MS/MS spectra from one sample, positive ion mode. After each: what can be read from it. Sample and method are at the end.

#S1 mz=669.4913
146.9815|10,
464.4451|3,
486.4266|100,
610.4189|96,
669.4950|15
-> A weak lead: SM 30:1;O2, C35H71N2O6P, [M+Na]+. Observed at 13.4 min.
Annotated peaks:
  146.9815 = C2H5NaO4P+
  486.4266 = C30H57NNaO2+
  610.4189 = C32H62NNaO6P+
  669.4950 = C35H71N2NaO6P+ (precursor)

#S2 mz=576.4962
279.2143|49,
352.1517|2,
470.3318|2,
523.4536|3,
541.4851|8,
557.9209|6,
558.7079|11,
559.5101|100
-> The ion is C36H66NO4+. A better scan would help confirm this. Some main peaks are unassigned, so the spectrum may be mixed. Observed at 12.3 min.

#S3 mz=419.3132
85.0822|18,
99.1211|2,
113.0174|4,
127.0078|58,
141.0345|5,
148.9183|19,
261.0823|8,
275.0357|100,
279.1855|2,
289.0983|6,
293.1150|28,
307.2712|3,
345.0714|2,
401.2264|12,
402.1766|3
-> The ion is C26H43O4+. A better scan would help confirm this. Some main peaks are unassigned, so the spectrum may be mixed. Observed at 13.7 min.

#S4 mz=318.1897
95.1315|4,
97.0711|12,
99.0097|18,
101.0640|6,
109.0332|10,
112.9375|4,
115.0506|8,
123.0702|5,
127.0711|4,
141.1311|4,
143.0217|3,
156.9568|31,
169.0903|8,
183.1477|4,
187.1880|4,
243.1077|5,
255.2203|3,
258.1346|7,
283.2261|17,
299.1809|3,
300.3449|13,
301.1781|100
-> The ion is C15H28NO6+. A better scan would help confirm this. Some main peaks are unassigned, so the spectrum may be mixed. Observed at 13.2 min.

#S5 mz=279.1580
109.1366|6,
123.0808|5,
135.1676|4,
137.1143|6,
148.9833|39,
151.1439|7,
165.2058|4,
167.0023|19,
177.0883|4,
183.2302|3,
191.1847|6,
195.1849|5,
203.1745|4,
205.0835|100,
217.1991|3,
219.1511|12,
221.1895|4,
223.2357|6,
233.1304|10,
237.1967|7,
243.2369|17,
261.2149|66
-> The ion is C16H23O4+. A better scan would help confirm this. Some main peaks are unassigned, so the spectrum may be mixed. Observed at 12.6 min.

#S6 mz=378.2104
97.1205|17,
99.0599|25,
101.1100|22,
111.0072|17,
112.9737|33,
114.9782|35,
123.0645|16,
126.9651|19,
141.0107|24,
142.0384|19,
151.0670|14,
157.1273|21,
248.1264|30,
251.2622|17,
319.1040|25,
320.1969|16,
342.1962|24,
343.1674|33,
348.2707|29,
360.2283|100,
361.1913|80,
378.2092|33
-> Tentative composition C17H32NO8+. A better scan would help confirm this. Some main peaks are unassigned, so the spectrum may be mixed. Observed at 13.6 min.

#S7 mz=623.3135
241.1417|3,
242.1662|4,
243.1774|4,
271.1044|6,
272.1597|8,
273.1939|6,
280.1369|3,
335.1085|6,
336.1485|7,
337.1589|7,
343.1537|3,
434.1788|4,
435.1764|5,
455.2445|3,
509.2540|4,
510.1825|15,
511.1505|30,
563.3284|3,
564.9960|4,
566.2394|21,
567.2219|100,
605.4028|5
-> Tentative composition C33H51O7P2+. The selected precursor is its M+2 isotope peak. Observed at 12.2 min.

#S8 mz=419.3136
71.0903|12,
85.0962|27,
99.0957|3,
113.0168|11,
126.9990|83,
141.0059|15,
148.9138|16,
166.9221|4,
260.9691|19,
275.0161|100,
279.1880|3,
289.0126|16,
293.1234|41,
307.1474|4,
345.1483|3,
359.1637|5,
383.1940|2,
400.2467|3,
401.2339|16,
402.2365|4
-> The ion is C26H43O4+. A better scan would help confirm this. Some main peaks are unassigned, so the spectrum may be mixed. Observed at 13.2 min.

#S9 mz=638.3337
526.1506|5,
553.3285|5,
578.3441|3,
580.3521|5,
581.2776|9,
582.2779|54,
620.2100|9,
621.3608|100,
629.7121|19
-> The ion is C33H54NO7P2+. This ion alone may not settle the call. Some main peaks are unassigned, so the spectrum may be mixed. Observed at 12.1 min.

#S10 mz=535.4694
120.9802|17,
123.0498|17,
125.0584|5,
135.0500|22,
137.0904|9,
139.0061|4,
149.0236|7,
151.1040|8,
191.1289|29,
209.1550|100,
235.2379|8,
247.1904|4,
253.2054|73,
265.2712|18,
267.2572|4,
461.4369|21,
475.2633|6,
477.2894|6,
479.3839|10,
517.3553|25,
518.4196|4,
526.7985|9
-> The ion is C34H63O4+. A better scan would help confirm this. Observed at 13.3 min.

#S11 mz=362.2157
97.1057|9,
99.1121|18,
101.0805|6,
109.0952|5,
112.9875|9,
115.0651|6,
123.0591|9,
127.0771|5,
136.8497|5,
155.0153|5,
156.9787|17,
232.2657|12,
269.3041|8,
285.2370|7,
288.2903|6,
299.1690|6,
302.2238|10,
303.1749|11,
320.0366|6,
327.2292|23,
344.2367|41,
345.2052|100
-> The ion is C17H32NO7+. A better scan would help confirm this. Some main peaks are unassigned, so the spectrum may be mixed. Observed at 12.7 min.

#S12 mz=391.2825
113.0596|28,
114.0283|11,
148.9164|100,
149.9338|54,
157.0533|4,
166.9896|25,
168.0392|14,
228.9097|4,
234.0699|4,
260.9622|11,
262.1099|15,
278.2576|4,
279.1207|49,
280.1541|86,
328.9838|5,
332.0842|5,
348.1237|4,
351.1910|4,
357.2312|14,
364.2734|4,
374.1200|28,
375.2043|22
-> Tentative composition C24H39O4+. Some main peaks are unassigned, so the spectrum may be mixed. Observed at 12.2 min.

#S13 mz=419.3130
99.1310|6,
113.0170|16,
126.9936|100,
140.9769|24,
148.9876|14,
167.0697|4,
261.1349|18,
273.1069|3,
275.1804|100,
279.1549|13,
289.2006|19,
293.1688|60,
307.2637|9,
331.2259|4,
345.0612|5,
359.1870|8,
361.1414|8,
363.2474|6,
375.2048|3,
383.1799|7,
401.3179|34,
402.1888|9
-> The ion is C26H43O4+. A better scan would help confirm this. Some main peaks are unassigned, so the spectrum may be mixed. Observed at 12.8 min.

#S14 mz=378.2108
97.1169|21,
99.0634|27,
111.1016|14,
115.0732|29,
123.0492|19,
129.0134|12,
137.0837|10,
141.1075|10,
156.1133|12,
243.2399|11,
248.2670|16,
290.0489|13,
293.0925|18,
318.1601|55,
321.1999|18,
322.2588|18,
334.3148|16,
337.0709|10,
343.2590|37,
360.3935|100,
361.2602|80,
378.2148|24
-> Tentative composition C17H32NO8+. A better scan would help confirm this. Some main peaks are unassigned, so the spectrum may be mixed. Observed at 12.6 min.

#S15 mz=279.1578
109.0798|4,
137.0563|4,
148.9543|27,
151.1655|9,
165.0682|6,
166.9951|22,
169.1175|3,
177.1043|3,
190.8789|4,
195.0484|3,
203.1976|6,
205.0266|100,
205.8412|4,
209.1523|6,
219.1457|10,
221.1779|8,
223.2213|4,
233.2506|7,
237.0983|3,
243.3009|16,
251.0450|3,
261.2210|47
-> The ion is C16H23O4+. A better scan would help confirm this. Some main peaks are unassigned, so the spectrum may be mixed. Observed at 13.0 min.

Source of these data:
Sample origin: Homo sapiens
MS platform: LTQ Velos ETD
Material: blood plasma
Method: LC-MS/MS lipidomics positive mode
Clinical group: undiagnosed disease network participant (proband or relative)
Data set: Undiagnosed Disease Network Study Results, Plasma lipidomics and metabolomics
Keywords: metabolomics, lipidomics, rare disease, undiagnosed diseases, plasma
